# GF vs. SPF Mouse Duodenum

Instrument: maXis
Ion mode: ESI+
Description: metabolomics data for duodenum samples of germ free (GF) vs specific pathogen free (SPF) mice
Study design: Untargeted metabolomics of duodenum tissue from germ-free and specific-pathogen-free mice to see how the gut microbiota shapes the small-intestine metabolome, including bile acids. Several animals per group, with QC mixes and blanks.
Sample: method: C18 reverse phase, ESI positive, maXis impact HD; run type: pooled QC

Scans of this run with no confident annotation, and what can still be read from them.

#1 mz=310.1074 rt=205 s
69.978;57
95.067;57
108.047;42
109.047;44
109.842;42
112.911;40
124.078;49
125.005;43
137.064;43
154.070;40
162.157;47
168.078;59
175.903;38
179.067;40
181.963;43
182.061;607 C12H8NO+
182.097;40 C13H12N+
183.064;155
195.072;79
210.055;720 C13H8NO2+
210.092;819 C14H12NO+
211.058;187
211.095;171
223.063;74
225.089;39
237.756;40
238.087;999 C15H12NO2+ (C3H4O2 lost)
238.142;50
239.090;163
242.116;39
254.051;39
282.075;675 C16H12NO4+ (C2H4 lost)
282.107;80
283.080;124
285.088;73
310.107;440 C18H16NO4+ precursor
Annotation: Ion formula probably C18H16NO4+. Confidence 0.58.

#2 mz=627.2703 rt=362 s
67.079;57
72.922;61
125.916;41
153.886;57
185.016;45
185.170;50
222.064;56
237.976;58
240.103;44
241.103;55 C7H17N2O7+
267.753;46
268.097;864 C16H14NO3+
268.155;48 C14H22NO4+
269.097;288 C20H13O+
269.134;45
270.097;61 C12H16NO6+
272.090;56
282.904;54
285.097;47 C13H17O7+
286.026;48
286.111;55
287.119;47 C19H15N2O+
287.153;66 C20H19N2+
310.141;44
313.132;999 C18H19NO4+•
314.136;577 C15H22O7+•
315.150;135 C21H19N2O+
315.305;48
316.023;51
334.130;69 C17H20NO6+
336.120;138 C17H20O7+•
337.116;48
342.113;53 C22H16NO3+
368.861;43
419.730;54
470.260;70
Annotation: Ion formula probably C36H39N2O8+. Class: Benzazepines. Confidence 0.63.

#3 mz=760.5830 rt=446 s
137.134;128
146.978;105
147.078;94
162.078;65
184.073;999 C5H15NO4P+
184.106;78
185.073;371
264.261;67
274.861;124
279.225;69
307.182;99
339.287;65
353.276;118
373.176;71
387.253;78 C24H35O4+
447.072;109
449.365;111
451.851;84
479.320;86
483.271;71
506.973;99
517.325;99
534.947;101
589.488;80
617.996;73
630.243;84
639.146;120
642.236;94
658.932;76
658.993;118
662.176;80
693.406;76
697.033;92
698.493;134
758.553;118
760.589;164 C42H83NO8P+ precursor
Annotation: Likely formula C42H82NO8P ([M+H]+, ion C42H83NO8P+). Class: Glycerophospholipids. Confidence 0.77.

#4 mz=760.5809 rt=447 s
135.117;141 C10H15+
141.068;80 C4H14O3P+
146.982;139
184.074;999 C5H15NO4P+
185.070;112
186.083;89
204.083;157
247.115;123
247.177;105
275.996;121
280.269;61
319.985;132
350.953;68
358.968;91
362.210;73
369.163;80
385.277;93
400.911;116
415.258;84
423.023;66
451.057;82
467.148;84
526.202;82
537.286;61
546.908;84
559.212;71
595.984;68
597.168;118
619.602;100 C41H79O3+
631.017;77
638.770;112
661.026;96
665.639;109
676.153;71
756.544;80
760.578;91 C42H83NO8P+ precursor
Annotation: Likely formula C42H82NO8P ([M+H]+, ion C42H83NO8P+). Class: Glycerophospholipids. A better scan would help confirm this. Confidence 0.72.

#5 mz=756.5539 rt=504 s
86.098;101
117.070;88 C9H9+
123.121;85
125.001;77
146.984;150 C4H4O4P+
164.010;78
178.841;91
184.074;999 C5H15NO4P+
185.092;101
186.077;109
203.176;123
209.080;85 C11H13O4+
269.258;75
295.325;102
311.259;78 C19H35O3+
311.287;83
362.290;91 C19H40NO5+
367.160;72
390.307;75
391.274;78
410.222;80
443.051;75
483.902;77
496.436;83 C30H58NO4+
529.038;75
575.509;81
604.604;81 C40H78NO2+
613.587;72
645.768;85
652.052;72
696.505;73
697.472;115
737.626;86
742.287;88
753.568;77
756.545;109 C42H79NO8P+ precursor
Annotation: Likely formula C42H78NO8P ([M+H]+, ion C42H79NO8P+). Class: Glycerophospholipids. Confidence 0.81.

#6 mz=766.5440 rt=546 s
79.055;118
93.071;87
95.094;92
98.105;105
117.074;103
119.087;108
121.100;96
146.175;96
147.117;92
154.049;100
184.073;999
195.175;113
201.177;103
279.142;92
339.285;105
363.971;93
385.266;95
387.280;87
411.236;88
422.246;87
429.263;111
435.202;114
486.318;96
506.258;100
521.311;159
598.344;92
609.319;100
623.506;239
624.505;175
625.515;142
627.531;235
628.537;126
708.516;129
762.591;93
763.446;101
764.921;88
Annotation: Fragments with one fitting formula: 147.117 C11H15+, 79.055 C6H7+.

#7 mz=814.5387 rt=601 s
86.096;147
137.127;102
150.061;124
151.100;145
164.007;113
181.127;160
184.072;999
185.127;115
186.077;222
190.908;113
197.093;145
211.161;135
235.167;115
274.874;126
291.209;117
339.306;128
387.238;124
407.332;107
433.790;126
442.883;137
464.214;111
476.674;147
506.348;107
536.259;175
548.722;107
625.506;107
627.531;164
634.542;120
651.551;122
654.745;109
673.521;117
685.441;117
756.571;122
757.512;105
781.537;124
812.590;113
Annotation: Mass differences fit C2H8NO4P to 673.521. Fragments with one fitting formula: 86.096 C5H12N+.

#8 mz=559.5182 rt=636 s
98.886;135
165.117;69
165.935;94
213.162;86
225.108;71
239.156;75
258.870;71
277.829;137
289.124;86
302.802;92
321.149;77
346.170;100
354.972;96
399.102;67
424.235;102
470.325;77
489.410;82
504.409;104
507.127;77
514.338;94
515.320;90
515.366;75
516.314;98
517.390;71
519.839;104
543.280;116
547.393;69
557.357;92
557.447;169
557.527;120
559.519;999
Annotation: Ion formula probably C34H68N2NaO2+. This ion alone may not settle the call.

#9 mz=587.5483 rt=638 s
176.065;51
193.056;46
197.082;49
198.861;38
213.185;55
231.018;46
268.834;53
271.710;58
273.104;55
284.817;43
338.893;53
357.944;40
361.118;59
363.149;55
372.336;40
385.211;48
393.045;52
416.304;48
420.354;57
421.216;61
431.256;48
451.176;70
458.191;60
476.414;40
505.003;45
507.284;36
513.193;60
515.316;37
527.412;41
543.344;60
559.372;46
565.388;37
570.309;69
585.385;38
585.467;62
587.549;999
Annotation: Ion formula probably C36H72N2NaO2+. This ion alone may not settle the call.

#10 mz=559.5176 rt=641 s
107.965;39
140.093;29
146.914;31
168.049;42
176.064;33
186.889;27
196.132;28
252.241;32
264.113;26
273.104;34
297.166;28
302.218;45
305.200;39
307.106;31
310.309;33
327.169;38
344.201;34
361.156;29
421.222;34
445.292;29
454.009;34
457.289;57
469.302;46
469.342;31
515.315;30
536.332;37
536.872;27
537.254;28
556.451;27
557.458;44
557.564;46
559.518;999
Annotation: Ion formula probably C34H68N2NaO2+. This ion alone may not settle the call.

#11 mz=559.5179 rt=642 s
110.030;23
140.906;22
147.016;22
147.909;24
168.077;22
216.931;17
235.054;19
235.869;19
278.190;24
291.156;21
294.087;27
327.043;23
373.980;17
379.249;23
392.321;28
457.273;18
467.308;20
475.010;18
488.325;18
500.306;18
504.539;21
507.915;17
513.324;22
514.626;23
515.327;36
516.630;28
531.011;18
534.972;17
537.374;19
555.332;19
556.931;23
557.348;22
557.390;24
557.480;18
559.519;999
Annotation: Ion formula probably C34H68N2NaO2+. This ion alone may not settle the call.

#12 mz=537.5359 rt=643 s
117.089;32
162.996;34
175.029;37
235.814;32
253.047;31
256.264;44 C16H34NO+
278.844;31
281.295;126 C18H37N2+
282.280;999 C18H36NO+
282.721;30
283.284;183
283.336;41 C20H43+
296.919;33
299.305;201 C18H39N2O+
300.311;58
301.320;36
309.833;30
310.358;32
310.383;40
335.087;31
336.803;49
371.168;40
381.804;38
426.797;40
454.794;32
537.534;32 C34H69N2O2+ precursor
Annotation: [M+H]+ of C34H68N2O2; a weak lead is N-[2-(hexadecanoylamino)ethyl]hexadecanamide, CCCCCCCCCCCCCCCC(=O)NCCNC(=O)CCCCCCCCCCCCCCC or something close to it. Class: Fatty Acyls. Confidence 0.62.
Ranked candidates for C34H68N2O2 [M+H]+: N-[2-(hexadecanoylamino)ethyl]hexadecanamide, CCCCCCCCCCCCCCCC(=O)NCCNC(=O)CCCCCCCCCCCCCCC, p=62%; not listed, p=38%

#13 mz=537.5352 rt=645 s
105.068;35
125.097;38
185.040;46
231.115;31
254.252;53
272.254;36
281.242;33
281.297;184
282.280;999 C18H36NO+
282.350;33
283.280;164
284.286;39
290.786;34
299.307;222
299.352;32
300.308;86
300.375;35
301.710;33
305.200;44
309.326;38
309.805;31
310.308;92
318.801;36
330.857;49
344.223;32
363.793;55
381.801;56
399.184;41
445.799;46
452.799;33
454.259;38
471.801;36
481.051;40
489.809;33
521.526;32
535.311;31
Annotation: Likely formula C34H68N2O2 ([M+H]+, ion C34H69N2O2+). A better scan would help confirm this. Confidence 0.71.
Ranked candidates for C34H68N2O2 [M+H]+: N-[2-(hexadecanoylamino)ethyl]hexadecanamide, CCCCCCCCCCCCCCCC(=O)NCCNC(=O)CCCCCCCCCCCCCCC, p=15%; 2-hexyl-N-[2-(2-hexyldecanoylamino)ethyl]decanamide, CCCCCCCCC(CCCCCC)C(=O)NCCNC(=O)C(CCCCCC)CCCCCCCC, p=3%; not listed, p=82%

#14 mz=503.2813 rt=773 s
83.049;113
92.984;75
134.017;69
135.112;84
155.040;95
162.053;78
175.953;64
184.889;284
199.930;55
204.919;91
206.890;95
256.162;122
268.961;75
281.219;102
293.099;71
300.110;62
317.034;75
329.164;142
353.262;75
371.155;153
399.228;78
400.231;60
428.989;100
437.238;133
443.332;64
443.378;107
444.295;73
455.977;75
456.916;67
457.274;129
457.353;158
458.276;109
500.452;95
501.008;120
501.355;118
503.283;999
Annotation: Fragments with one fitting formula: 135.112 C5H15N2O2+, 83.049 C5H7O+.
